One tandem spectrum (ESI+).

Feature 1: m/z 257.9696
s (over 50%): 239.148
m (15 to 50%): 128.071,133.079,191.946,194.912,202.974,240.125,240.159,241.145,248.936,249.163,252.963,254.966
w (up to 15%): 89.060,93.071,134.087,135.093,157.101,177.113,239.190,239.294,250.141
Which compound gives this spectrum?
Unassigned. It comes off at 101 s.

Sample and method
Sample origin: Homo sapiens
MS platform: maXis
Study design: Skin swabs from healthy women were analysed by LC-MS/MS to study chemical changes on facial skin relevant to a beauty product. Samples come from several skin sites (A and B series, sites 01-03) across panelists and plates, with blanks and a reference personal care product.
This injection: material: facial skin swab; clinical group: healthy; extract: ethanol-water 1:1; method: C18 reverse phase, ESI positive, maXis
Project: Shiseido skin samples
Keywords: skin, beauty products
